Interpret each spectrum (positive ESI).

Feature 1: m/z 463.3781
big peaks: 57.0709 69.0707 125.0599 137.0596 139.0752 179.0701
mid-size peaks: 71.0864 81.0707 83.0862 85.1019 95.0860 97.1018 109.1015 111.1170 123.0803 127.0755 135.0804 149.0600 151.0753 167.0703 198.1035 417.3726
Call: Likely formula C29H50O4 ([M+H]+, ion C29H51O4+). (p = 0.93). Observed at 12.4 min.
Peak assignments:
- 57.0709 C4H9+
- 69.0707 C5H9+
- 71.0864 C5H11+
- 81.0707 C6H9+
- 83.0862 C6H11+
- 85.1019 C6H13+
- 95.0860 C7H11+
- 97.1018 C7H13+
- 109.1015 C8H13+
- 111.1170 C8H15+
- 123.0803 C8H11O+
- 125.0599 C7H9O2+
- 127.0755 C7H11O2+
- 135.0804 C9H11O+
- 137.0596 C8H9O2+
- 149.0600 C9H9O2+
- 151.0753 C9H11O2+
Ranked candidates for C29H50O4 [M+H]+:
- CC(=O)C12OC(C)(CCCC(C)CCCC(C)CCCC(C)C)CCC1(O)C(=O)C(C)=C2C, p=0.06
- Alpha-Tocospiro A, CC(=O)C1(O)C(C)=C(C)C(=O)C12CCC(C)(CCCC(C)CCCC(C)CCCC(C)C)O2, p=0.06
- CC1=C2CCC(C)(CCCC(C)CCCC(C)CCCC(C)C)OC23OC3(C)C(C)(O)C1=O, p=0.04
- none of these, p=0.84

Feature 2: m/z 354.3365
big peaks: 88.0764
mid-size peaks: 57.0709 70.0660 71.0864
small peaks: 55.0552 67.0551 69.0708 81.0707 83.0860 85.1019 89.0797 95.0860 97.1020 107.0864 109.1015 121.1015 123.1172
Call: Likely formula C22H43NO2 ([M+H]+, ion C22H44NO2+). (p = 0.89). Observed at 12.4 min.
Peak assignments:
- 57.0709 C4H9+
- 67.0551 C5H7+
- 69.0708 C5H9+
- 70.0660 C4H8N+
- 71.0864 C5H11+
- 81.0707 C6H9+
- 85.1019 C6H13+
- 88.0764 C4H10NO+
- 95.0860 C7H11+
Ranked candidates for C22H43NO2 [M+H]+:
- 1-morpholin-4-yloctadecan-1-one, CCCCCCCCCCCCCCCCCC(=O)N1CCOCC1, p=0.27
- none of these, p=0.73

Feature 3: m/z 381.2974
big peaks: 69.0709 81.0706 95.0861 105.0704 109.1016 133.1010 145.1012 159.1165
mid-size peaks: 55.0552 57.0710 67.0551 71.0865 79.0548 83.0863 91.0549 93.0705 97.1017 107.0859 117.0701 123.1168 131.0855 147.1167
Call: Best ion formula, uncertain: C21H42NaO4+. This spectrum alone may not be enough to confirm it. (p = 0.63). Observed at 12.4 min.
Peak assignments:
- 55.0552 C4H7+
- 57.0710 C4H9+
- 67.0551 C5H7+
- 69.0709 C5H9+
- 71.0865 C5H11+
- 79.0548 C6H7+
- 81.0706 C6H9+
- 83.0863 C6H11+
- 91.0549 C7H7+
- 93.0705 C7H9+
- 95.0861 C7H11+
- 97.1017 C7H13+
- 105.0704 C8H9+
- 107.0859 C8H11+
- 109.1016 C8H13+
- 117.0701 C9H9+
- 123.1168 C9H15+
- 131.0855 C10H11+
- 145.1012 C11H13+

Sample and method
Organism or sample type: Desmonostoc muscorum
Mass spectrometer: Q Exactive Focus
Preparation in this study: SPE fractionation with n-hexane, ethyl acetate and methanol; analysed on a Q Exactive Focus.
Sample: strain: LEGE 12446; method: Q Exactive Focus; material: cyanobacterial biomass extract
Project: Desmonostoc muscorum LEGE 12446
